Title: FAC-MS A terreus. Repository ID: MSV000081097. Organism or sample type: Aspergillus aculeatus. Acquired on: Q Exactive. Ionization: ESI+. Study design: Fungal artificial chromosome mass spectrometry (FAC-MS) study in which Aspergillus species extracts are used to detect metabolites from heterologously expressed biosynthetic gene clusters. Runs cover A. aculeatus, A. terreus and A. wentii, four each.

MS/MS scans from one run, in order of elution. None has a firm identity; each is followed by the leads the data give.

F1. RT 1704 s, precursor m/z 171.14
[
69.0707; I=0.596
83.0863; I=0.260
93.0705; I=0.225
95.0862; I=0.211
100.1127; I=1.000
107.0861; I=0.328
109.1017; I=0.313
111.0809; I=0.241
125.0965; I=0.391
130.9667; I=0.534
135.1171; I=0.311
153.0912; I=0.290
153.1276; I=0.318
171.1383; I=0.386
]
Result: Low-mass fragments fit 125.0965 C8H13O+, 111.0809 C7H11O+, 109.1017 C8H13+, 95.0862 C7H11+, 83.0863 C6H11+, 69.0707 C5H9+.

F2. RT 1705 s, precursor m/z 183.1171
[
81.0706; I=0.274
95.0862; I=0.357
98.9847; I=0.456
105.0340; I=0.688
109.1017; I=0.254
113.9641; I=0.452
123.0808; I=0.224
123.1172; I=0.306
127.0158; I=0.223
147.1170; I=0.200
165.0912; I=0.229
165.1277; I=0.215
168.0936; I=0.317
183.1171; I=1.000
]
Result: Low-mass fragments fit 81.0706 C6H9+.

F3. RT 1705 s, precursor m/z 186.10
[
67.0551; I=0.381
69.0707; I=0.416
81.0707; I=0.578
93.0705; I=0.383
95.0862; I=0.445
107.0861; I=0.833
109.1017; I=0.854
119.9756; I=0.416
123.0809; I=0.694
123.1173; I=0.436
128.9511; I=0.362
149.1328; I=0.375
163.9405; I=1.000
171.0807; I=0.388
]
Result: Low-mass fragments fit 123.1173 C9H15+, 123.0809 C8H11O+, 109.1017 C8H13+, 107.0861 C8H11+, 95.0862 C7H11+, 93.0705 C7H9+, 81.0707 C6H9+, 69.0707 C5H9+, 67.0551 C5H7+.

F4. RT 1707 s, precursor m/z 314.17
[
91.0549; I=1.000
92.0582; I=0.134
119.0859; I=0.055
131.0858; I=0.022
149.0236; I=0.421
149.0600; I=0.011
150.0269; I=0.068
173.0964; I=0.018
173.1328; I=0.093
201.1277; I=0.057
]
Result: Low-mass fragments fit 173.1328 C13H17+, 119.0859 C9H11+, 91.0549 C7H7+.

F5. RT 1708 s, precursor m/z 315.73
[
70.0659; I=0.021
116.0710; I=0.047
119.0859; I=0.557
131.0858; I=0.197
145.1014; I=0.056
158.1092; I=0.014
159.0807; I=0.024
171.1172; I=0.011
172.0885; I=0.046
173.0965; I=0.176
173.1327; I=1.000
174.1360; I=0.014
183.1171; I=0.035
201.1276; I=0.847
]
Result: No confident match or formula.

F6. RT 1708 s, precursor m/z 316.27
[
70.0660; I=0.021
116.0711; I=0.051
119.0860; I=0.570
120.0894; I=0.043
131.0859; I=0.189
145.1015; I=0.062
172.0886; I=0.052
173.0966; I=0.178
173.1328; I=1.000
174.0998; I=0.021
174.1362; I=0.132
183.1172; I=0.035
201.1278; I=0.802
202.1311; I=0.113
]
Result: Low-mass fragments fit 116.0711 C5H10NO2+.

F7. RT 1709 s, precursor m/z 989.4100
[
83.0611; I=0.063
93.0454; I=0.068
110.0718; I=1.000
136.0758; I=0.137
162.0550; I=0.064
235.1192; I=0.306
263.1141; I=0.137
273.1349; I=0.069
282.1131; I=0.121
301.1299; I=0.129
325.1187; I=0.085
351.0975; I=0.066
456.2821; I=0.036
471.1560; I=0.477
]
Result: Low-mass fragments fit 110.0718 C5H8N3+, 93.0454 C5H5N2+, 83.0611 C4H7N2+.

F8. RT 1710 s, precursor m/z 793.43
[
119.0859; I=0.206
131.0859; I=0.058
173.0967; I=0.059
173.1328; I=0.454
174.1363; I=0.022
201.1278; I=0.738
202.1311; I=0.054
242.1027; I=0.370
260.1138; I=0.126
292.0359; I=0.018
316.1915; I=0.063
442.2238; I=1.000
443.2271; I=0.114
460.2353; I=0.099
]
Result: Low-mass fragments fit 173.1328 C13H17+, 131.0859 C10H11+, 119.0859 C9H11+.
